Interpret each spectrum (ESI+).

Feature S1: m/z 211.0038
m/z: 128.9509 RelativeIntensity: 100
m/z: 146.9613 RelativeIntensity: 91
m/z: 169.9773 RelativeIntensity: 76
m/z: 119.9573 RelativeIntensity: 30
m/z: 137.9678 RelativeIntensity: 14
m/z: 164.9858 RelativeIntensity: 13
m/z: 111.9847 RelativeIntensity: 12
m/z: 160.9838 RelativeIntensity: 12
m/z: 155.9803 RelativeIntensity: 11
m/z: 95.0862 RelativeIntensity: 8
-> Reads as inorganic or metal-containing ion. Confidence 0.80. Retention time: 856 s.

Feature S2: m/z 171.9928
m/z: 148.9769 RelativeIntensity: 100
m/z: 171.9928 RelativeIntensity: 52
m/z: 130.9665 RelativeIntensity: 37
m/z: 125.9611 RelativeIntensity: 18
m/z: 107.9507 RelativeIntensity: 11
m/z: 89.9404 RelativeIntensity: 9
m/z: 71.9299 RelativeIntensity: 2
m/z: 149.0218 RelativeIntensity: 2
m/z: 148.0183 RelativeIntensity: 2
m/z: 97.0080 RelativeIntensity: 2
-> Reads as inorganic or metal-containing ion. Confidence 0.80. Retention time: 856 s.

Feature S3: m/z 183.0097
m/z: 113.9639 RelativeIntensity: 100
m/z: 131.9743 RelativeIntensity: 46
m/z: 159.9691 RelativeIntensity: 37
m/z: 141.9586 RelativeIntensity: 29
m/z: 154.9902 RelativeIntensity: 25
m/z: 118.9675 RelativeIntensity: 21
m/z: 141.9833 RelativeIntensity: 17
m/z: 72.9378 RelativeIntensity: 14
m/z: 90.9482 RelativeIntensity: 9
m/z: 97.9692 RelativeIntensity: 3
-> Reads as inorganic or metal-containing ion. Confidence 0.80. Retention time: 858 s.

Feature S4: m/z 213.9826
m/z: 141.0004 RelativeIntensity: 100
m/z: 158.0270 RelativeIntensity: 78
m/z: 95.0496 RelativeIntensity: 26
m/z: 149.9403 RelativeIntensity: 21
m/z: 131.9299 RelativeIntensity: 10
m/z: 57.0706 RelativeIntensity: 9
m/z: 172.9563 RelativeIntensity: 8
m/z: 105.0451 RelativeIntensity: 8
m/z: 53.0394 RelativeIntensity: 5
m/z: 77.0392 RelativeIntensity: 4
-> Reads as inorganic or metal-containing ion. This scan alone may not settle the call. Confidence 0.78. Retention time: 859 s.

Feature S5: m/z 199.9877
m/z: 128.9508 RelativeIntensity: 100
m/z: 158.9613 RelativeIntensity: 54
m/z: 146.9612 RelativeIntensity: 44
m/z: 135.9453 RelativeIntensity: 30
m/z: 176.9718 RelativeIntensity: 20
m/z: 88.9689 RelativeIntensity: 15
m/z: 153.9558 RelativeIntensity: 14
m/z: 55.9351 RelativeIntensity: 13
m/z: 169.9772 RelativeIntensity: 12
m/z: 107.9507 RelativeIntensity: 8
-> Reads as inorganic or metal-containing ion. Confidence 0.80. Retention time: 859 s.

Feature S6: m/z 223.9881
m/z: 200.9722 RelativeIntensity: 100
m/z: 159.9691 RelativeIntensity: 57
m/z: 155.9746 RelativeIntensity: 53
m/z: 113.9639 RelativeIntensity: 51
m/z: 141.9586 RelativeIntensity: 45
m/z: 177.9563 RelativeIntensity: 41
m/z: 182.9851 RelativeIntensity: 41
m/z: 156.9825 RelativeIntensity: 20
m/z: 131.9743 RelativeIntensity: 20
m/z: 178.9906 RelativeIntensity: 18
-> Reads as inorganic or metal-containing ion. Confidence 0.80. Retention time: 859 s.

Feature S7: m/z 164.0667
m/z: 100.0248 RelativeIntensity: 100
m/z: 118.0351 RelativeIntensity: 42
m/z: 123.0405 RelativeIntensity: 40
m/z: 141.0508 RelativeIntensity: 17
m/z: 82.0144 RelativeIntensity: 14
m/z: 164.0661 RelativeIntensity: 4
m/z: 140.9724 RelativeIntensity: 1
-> Probably not a sample metabolite as such: magnesium adduct ion, MgC6H10N3O+. Confidence 0.56. Retention time: 860 s.

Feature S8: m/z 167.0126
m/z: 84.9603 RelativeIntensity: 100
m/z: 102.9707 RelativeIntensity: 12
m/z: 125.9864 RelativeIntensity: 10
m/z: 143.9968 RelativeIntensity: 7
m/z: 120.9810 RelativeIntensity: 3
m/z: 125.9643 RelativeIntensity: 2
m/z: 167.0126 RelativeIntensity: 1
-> Reads as inorganic or metal-containing ion. Confidence 0.80. Retention time: 860 s.

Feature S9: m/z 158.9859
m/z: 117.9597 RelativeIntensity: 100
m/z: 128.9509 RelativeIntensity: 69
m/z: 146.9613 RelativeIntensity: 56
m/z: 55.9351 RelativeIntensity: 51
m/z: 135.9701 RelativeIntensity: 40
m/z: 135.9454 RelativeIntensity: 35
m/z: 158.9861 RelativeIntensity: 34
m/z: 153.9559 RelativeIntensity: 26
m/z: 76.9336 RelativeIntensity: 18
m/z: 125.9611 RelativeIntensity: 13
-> Reads as inorganic or metal-containing ion. Confidence 0.80. Retention time: 860 s.

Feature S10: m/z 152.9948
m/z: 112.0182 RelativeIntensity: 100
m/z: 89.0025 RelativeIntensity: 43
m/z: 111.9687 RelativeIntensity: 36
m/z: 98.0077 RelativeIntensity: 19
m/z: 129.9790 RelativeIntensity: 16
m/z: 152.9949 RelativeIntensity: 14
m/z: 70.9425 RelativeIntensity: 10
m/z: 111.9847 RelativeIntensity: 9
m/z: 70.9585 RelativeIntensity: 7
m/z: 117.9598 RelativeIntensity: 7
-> Reads as inorganic or metal-containing ion. This scan alone may not settle the call. Confidence 0.78. Retention time: 860 s.

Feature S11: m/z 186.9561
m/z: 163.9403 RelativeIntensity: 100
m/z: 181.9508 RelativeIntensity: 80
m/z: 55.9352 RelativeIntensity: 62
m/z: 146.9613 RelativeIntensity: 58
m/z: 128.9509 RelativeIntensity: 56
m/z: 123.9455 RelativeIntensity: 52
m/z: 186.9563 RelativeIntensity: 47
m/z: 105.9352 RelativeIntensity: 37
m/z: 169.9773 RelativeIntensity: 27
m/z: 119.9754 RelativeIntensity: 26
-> Reads as inorganic or metal-containing ion. Confidence 0.80. Retention time: 861 s.

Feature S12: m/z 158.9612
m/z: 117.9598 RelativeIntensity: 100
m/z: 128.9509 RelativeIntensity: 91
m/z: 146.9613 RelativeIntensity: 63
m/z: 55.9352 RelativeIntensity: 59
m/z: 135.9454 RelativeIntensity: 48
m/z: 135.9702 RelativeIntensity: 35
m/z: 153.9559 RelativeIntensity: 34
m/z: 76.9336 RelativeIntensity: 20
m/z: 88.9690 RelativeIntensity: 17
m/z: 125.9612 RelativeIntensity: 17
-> Reads as inorganic or metal-containing ion. Confidence 0.80. Retention time: 862 s.

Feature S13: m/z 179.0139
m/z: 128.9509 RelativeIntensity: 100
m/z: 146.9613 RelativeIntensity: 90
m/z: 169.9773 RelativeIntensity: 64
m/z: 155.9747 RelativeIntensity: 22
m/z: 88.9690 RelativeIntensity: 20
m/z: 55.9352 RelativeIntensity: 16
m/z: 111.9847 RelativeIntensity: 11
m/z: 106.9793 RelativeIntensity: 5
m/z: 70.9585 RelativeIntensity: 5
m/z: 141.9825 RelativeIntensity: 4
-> Reads as inorganic or metal-containing ion. Confidence 0.80. Retention time: 863 s.

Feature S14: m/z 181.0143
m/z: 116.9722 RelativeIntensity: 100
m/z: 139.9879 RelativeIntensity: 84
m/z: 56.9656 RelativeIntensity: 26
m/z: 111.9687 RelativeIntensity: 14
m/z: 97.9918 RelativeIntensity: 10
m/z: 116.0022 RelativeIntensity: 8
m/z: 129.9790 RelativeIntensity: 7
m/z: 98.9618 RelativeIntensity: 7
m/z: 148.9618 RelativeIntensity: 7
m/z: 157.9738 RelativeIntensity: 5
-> Reads as inorganic or metal-containing ion. Confidence 0.80. Retention time: 863 s.

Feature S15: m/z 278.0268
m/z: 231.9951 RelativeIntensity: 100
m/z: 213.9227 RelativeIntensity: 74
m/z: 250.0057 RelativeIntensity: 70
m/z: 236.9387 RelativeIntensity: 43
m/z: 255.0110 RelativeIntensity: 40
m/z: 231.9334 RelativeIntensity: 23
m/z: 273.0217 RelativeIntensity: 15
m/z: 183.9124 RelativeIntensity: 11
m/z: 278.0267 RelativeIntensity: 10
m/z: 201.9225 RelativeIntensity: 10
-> Reads as metal adduct ion. Confidence 0.59. Retention time: 864 s.

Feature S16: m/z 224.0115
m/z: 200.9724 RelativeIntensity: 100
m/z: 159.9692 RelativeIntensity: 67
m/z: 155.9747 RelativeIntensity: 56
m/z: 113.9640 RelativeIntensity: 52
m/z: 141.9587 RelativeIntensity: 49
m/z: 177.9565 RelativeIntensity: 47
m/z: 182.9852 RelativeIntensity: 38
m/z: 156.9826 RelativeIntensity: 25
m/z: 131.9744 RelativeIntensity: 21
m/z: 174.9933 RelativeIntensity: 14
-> Reads as inorganic or metal-containing ion. Confidence 0.80. Retention time: 865 s.

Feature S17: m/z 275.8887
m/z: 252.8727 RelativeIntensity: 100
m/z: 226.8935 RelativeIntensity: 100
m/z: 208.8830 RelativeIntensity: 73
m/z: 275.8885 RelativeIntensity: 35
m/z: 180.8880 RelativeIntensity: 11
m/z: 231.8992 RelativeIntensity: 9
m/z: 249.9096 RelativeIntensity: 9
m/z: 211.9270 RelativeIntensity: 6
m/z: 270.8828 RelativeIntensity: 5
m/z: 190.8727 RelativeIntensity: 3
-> Reads as inorganic or metal-containing ion. Confidence 0.80. Retention time: 874 s.

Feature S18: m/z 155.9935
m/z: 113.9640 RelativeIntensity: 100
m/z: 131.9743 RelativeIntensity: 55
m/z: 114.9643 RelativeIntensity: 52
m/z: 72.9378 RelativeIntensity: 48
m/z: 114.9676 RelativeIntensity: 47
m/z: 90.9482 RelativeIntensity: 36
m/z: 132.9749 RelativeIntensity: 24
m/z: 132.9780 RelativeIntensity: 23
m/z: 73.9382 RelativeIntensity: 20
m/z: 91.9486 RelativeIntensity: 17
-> Reads as inorganic or metal-containing ion. Confidence 0.80. Retention time: 874 s.

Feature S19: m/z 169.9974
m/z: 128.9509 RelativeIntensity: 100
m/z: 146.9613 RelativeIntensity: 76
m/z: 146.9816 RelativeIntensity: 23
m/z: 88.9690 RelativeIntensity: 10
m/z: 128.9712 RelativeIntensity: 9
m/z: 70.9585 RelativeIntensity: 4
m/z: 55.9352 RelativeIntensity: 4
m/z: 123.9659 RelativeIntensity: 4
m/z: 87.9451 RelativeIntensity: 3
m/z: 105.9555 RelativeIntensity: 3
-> Reads as inorganic or metal-containing ion. Confidence 0.80. Retention time: 876 s.

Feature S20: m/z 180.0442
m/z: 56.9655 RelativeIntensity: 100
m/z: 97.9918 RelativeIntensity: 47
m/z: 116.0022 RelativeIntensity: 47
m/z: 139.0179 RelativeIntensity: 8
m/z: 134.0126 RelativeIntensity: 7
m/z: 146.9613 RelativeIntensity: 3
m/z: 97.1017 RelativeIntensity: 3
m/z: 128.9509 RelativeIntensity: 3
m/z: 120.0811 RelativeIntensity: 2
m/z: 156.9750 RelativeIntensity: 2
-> Probably not a sample metabolite as such: calcium adduct ion, CaC6H10N3O+. Confidence 0.94. Retention time: 877 s.

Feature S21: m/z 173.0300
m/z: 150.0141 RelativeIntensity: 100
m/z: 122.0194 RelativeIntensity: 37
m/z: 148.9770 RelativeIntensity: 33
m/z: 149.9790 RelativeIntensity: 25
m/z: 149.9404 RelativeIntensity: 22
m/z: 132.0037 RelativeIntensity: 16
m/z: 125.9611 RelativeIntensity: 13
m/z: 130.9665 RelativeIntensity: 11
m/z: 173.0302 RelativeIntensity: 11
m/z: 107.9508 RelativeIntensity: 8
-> Reads as inorganic or metal-containing ion. Confidence 0.80. Retention time: 877 s.

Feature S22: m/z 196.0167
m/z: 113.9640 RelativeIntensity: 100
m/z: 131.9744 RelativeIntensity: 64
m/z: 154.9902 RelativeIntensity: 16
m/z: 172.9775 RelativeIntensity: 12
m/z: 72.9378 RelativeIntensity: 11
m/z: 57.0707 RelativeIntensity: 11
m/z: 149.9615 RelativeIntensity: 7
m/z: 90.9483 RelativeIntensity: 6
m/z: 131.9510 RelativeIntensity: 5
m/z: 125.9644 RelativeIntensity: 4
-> Reads as inorganic or metal-containing ion. Confidence 0.80. Retention time: 878 s.

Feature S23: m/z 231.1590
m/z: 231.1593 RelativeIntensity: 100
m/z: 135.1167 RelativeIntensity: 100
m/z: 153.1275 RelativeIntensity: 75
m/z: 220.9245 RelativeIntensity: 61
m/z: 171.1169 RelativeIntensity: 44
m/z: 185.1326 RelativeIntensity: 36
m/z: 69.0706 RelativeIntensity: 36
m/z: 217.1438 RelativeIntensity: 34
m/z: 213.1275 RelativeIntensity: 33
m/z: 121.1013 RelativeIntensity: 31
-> Best ion formula, uncertain: C12H23O4+. Confidence 0.84. Retention time: 878 s.
Fragment ions: 231.1593 C12H23O4+ precursor; 217.1438 C11H21O4+ loss of CH2; 153.1275 C10H17O+ loss of C2H6O3; 135.1167 C10H15+ loss of C2H8O4; 121.1013 C9H13+; 69.0706 C5H9+

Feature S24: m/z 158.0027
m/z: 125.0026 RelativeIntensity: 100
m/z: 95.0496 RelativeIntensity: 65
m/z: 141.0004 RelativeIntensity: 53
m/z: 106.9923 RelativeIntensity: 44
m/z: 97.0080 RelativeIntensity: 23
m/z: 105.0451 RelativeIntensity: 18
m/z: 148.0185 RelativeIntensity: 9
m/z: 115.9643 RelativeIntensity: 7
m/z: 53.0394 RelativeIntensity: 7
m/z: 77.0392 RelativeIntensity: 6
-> Fragments with one fitting formula: 77.0392 C6H5+, 53.0394 C4H5+. Retention time: 880 s.

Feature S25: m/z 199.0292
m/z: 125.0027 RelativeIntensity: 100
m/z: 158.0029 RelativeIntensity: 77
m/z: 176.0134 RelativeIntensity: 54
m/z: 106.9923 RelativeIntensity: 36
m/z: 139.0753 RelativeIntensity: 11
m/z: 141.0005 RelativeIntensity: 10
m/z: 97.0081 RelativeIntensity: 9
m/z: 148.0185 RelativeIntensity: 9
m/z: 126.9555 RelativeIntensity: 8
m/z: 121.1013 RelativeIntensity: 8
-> No annotation. Retention time: 880 s.

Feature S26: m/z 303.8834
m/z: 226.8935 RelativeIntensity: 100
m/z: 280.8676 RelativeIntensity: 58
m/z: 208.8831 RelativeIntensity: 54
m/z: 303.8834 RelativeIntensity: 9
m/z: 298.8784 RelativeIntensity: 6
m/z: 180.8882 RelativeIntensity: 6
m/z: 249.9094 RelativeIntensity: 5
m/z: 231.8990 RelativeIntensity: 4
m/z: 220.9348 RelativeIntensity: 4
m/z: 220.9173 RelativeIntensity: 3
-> Reads as inorganic or metal-containing ion. Confidence 0.80. Retention time: 881 s.

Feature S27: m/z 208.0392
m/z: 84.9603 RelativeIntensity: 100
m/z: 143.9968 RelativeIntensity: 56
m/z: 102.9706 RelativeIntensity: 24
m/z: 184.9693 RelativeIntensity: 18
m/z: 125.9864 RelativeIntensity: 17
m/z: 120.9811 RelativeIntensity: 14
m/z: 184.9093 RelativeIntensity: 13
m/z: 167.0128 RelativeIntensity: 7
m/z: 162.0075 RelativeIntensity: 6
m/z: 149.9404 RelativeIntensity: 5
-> Probably not a sample metabolite as such: calcium adduct ion, CaC7H10N3O2+. Confidence 0.80. Retention time: 882 s.

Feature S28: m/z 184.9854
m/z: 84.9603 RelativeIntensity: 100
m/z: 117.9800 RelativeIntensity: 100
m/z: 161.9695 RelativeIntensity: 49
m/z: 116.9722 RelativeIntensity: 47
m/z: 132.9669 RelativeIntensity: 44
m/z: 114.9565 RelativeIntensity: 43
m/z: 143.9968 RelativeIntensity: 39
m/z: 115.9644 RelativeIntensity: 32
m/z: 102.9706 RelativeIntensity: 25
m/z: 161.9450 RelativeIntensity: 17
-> Reads as inorganic or metal-containing ion. Confidence 0.80. Retention time: 882 s.

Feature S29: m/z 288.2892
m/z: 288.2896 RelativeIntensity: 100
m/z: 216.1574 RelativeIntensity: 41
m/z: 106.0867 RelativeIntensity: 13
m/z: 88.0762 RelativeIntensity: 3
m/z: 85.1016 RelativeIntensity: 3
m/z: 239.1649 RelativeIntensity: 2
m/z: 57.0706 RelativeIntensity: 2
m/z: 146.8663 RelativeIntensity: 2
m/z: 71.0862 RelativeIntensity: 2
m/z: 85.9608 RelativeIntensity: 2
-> The ion is C17H38NO2+. Retention time: 884 s.

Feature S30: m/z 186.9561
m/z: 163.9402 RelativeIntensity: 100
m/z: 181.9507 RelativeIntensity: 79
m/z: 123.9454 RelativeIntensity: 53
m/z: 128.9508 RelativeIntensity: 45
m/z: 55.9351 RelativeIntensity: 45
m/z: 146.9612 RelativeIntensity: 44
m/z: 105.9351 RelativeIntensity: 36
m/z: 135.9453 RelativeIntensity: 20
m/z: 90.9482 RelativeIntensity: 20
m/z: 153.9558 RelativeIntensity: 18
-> Reads as inorganic or metal-containing ion. Confidence 0.80. Retention time: 885 s.

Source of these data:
Source given for the study: environmental samples
This injection: extract: PPL solid-phase extraction; material: algae extract 45% in marine DOM; method: laboratory 8
Dataset: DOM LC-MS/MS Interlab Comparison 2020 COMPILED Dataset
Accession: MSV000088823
